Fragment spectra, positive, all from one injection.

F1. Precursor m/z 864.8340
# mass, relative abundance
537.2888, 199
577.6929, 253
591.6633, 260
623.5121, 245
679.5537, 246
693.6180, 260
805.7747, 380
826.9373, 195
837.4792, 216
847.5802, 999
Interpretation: Tentative composition C55H110NO5+. This scan alone may not settle the call. Eluted at 4398 s.

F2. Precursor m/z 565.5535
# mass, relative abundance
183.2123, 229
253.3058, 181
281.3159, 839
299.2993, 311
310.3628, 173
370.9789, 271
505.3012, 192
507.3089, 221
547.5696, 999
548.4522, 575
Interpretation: Tentative composition C37H73O3+. This scan alone may not settle the call. Eluted at 4401 s.

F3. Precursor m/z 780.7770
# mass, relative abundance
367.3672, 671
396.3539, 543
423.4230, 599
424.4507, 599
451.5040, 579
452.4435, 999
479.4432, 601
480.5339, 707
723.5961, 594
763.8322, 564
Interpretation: Tentative composition C50H102NO4+. This scan alone may not settle the call. Eluted at 4403 s.

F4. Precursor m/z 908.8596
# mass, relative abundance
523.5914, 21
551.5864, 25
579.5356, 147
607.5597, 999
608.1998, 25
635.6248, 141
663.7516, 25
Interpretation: Ion formula C57H114NO6+; adduct and structure open. This scan alone may not settle the call. Some main peaks are unassigned, so the spectrum may be mixed. Eluted at 4405 s.

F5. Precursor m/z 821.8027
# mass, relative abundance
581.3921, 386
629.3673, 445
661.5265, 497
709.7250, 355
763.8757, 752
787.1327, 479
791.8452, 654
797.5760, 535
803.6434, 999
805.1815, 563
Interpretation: Tentative composition C52H105N2O4+. This ion alone may not settle the call. Eluted at 4408 s.

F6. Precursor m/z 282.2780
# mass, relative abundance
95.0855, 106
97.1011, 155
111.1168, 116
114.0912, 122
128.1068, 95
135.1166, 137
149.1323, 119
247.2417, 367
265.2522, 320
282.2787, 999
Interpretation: Tentatively the lipid FA 18:1 amide (C18H35NO, [M+H]+). Estimated probability 0.53. Eluted at 4412 s.
Peak formulas, by exact mass: 282.2787: C18H36NO+ precursor | 265.2522: C18H33O+ (NH3 lost) | 247.2417: C18H31+ (H2O + NH3 lost) | 149.1323: C11H17+ (C7H19NO lost) | 135.1166: C10H15+ (C8H21NO lost) | 128.1068: C7H14NO+ (C11H22 lost) | 114.0912: C6H12NO+ (C12H24 lost) | 111.1168: C8H15+ (C10H21NO lost) | 97.1011: C7H13+ (C11H23NO lost) | 95.0855: C7H11+ (C11H25NO lost)

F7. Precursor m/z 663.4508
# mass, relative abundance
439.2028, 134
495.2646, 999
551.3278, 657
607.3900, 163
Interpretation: [M+H]+ of C42H63O4P, probably Tris(2,4-di-tert-butylphenyl)phosphate, CC(C)(C)c1ccc(OP(=O)(Oc2ccc(C(C)(C)C)cc2C(C)(C)C)Oc2ccc(C(C)(C)C)cc2C(C)(C)C)c(C(C)(C)C)c1. Class: Organic phosphoric acids and derivatives. Estimated probability 0.80. Eluted at 4413 s.
Peak formulas, by exact mass: 607.3900: C38H56O4P+ (C4H8 lost) | 551.3278: C34H48O4P+ (C8H16 lost) | 495.2646: C30H40O4P+ (C12H24 lost) | 439.2028: C26H32O4P+
Structure candidates for C42H63O4P [M+H]+, most likely first: Tris(2,4-di-tert-butylphenyl)phosphate, CC(C)(C)c1ccc(OP(=O)(Oc2ccc(C(C)(C)C)cc2C(C)(C)C)Oc2ccc(C(C)(C)C)cc2C(C)(C)C)c(C(C)(C)C)c1, p=0.80 | tris(3,5-ditert-butylphenyl) phosphate, CC(C)(C)c1cc(OP(=O)(Oc2cc(C(C)(C)C)cc(C(C)(C)C)c2)Oc2cc(C(C)(C)C)cc(C(C)(C)C)c2)cc(C(C)(C)C)c1, p=0.04 | something else, p=0.16

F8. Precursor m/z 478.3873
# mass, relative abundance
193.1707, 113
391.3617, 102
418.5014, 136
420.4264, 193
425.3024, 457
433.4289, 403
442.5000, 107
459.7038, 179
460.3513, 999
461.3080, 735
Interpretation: Tentative composition C29H52NO4+. This scan alone may not settle the call. Eluted at 4418 s.

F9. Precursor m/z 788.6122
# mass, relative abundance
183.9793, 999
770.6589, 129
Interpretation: Ion C44H87NO8P+, likely [M+H]+ of C44H86NO8P; structure open. This scan alone may not settle the call. Estimated probability 0.89. Eluted at 4419 s.

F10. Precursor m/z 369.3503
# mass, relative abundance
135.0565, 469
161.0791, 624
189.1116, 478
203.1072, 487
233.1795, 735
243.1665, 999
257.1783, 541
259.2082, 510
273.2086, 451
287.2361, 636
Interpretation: Ion formula C27H45+; adduct and structure open. This scan alone may not settle the call. Some main peaks are unassigned, so the spectrum may be mixed. Eluted at 4421 s.

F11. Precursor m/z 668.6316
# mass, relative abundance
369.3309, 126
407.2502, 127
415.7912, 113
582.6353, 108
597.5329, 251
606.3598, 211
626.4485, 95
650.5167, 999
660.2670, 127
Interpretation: Tentative composition C45H82NO2+. This scan alone may not settle the call. Eluted at 4421 s.

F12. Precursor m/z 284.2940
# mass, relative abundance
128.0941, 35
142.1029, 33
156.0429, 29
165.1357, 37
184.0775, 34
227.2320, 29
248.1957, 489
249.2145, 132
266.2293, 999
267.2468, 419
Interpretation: Tentative composition C18H38NO+. Eluted at 4422 s.

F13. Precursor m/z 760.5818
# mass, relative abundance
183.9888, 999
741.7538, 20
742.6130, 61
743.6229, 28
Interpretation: Ion formula C42H83NO8P+; adduct and structure open. This scan alone may not settle the call. Eluted at 4437 s.

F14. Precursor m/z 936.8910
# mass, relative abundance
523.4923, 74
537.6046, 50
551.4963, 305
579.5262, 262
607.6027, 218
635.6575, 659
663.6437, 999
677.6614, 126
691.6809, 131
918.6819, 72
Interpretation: Ion formula C59H118NO6+; adduct and structure open. Eluted at 4439 s.

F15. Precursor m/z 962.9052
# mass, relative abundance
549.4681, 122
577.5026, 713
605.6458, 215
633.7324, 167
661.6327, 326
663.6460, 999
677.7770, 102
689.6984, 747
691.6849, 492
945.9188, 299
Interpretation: Tentative composition C61H120NO6+. Eluted at 4442 s.

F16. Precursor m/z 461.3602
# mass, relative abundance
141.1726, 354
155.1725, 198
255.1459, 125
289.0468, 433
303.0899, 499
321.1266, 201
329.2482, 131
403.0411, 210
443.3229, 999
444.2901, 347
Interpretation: Ion formula C29H49O4+; adduct and structure open. This scan alone may not settle the call. Some main peaks are unassigned, so the spectrum may be mixed. Eluted at 4443 s.

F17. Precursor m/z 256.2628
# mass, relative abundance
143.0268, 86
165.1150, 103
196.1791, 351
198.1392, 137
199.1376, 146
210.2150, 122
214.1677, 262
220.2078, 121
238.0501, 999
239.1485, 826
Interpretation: Tentative composition C16H34NO+. Some main peaks are unassigned, so the spectrum may be mixed. Eluted at 4448 s.

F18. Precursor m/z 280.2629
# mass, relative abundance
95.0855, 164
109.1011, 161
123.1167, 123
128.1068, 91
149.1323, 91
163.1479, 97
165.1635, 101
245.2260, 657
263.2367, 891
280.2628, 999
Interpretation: Ion C18H34NO+, likely [M+H]+ of C18H33NO; structure open. Estimated probability 0.88. Eluted at 4449 s.
Peak formulas, by exact mass: 280.2628: C18H34NO+ precursor | 263.2367: C18H31O+ (NH3 lost) | 245.2260: C18H29+ (H2O + NH3 lost) | 165.1635: C12H21+ (C6H13NO lost) | 163.1479: C12H19+ (C6H15NO lost) | 149.1323: C11H17+ (C7H17NO lost) | 128.1068: C7H14NO+ (C11H20 lost) | 123.1167: C9H15+ (C9H19NO lost) | 109.1011: C8H13+ (C10H21NO lost) | 95.0855: C7H11+ (C11H23NO lost)

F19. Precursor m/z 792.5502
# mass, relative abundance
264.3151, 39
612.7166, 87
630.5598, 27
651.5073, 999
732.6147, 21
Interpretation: Ion formula C45H79NO8P+; adduct and structure open. This scan alone may not settle the call. Eluted at 4455 s.

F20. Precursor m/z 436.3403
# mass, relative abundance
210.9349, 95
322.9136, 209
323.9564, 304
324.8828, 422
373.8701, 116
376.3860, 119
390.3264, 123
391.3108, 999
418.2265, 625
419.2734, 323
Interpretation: Tentative composition C26H46NO4+. This scan alone may not settle the call. Some main peaks are unassigned, so the spectrum may be mixed. Eluted at 4457 s.

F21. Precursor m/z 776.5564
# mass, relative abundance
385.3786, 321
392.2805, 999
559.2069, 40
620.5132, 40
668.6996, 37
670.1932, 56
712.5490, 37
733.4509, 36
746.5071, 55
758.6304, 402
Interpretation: Tentatively the lipid PE 40:5 (C45H80NO8P, [M+H-H2O]+). Estimated probability 0.58. Eluted at 4467 s.
Peak formulas, by exact mass: 392.2805: C23H38NO4+

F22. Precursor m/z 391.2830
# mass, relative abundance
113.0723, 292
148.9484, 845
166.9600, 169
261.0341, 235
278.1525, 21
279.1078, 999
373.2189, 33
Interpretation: Tentative composition C24H39O4+. This scan alone may not settle the call. Some main peaks are unassigned, so the spectrum may be mixed. Eluted at 4470 s.

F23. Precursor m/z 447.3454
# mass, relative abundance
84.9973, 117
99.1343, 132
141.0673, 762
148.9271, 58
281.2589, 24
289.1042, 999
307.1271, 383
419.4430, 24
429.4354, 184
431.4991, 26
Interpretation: Tentative composition C28H47O4+. This scan alone may not settle the call. Some main peaks are unassigned, so the spectrum may be mixed. Eluted at 4470 s.

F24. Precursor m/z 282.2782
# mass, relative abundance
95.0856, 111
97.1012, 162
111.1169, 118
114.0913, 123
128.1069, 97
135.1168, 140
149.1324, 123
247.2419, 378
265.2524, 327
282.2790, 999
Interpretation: Tentatively the lipid FA 18:1 amide (C18H35NO, [M+H]+). Estimated probability 0.53. Eluted at 4476 s.
Peak formulas, by exact mass: 282.2790: C18H36NO+ precursor | 265.2524: C18H33O+ (NH3 lost) | 247.2419: C18H31+ (H2O + NH3 lost) | 149.1324: C11H17+ (C7H19NO lost) | 135.1168: C10H15+ (C8H21NO lost) | 128.1069: C7H14NO+ (C11H22 lost) | 114.0913: C6H12NO+ (C12H24 lost) | 111.1169: C8H15+ (C10H21NO lost) | 97.1012: C7H13+ (C11H23NO lost) | 95.0856: C7H11+ (C11H25NO lost)

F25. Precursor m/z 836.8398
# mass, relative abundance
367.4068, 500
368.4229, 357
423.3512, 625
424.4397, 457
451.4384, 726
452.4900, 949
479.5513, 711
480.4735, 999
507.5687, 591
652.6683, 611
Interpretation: Tentative composition C54H110NO4+. This scan alone may not settle the call. Eluted at 4478 s.

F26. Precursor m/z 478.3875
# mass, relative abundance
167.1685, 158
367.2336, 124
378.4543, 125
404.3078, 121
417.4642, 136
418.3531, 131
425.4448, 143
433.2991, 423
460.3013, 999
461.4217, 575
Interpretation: Tentative composition C29H52NO4+. This scan alone may not settle the call. Eluted at 4480 s.

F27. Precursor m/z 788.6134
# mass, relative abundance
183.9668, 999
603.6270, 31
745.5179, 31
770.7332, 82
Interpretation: Tentative composition C44H87NO8P+. This scan alone may not settle the call. Eluted at 4482 s.

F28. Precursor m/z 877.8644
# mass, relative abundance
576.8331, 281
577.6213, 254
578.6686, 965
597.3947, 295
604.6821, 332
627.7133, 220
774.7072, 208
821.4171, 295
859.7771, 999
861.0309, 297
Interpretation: Tentative composition C56H113N2O4+. This ion alone may not settle the call. Eluted at 4483 s.

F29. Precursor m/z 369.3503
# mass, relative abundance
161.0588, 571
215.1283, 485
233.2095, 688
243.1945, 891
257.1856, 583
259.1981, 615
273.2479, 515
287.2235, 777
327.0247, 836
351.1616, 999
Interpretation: Ion formula C27H45+; adduct and structure open. This scan alone may not settle the call. Some main peaks are unassigned, so the spectrum may be mixed. Eluted at 4488 s.

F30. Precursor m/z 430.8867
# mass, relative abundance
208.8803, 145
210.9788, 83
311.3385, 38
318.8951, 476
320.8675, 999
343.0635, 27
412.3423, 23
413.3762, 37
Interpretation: Reads as inorganic or metal-containing ion. This scan alone may not settle the call. Estimated probability 0.78. Eluted at 4491 s.

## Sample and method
Species: Mus musculus
MS platform: LTQ Orbitrap Velos
Preparation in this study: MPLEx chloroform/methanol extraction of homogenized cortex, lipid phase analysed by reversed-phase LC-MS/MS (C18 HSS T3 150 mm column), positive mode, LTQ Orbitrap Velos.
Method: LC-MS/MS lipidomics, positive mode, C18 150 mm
Strain: C57BL/6J
Treatment: West Nile virus E218A mutant
Material: brain cortex
Extract: MPLEx chloroform/methanol, lipid phase
Time: 1 days
Title: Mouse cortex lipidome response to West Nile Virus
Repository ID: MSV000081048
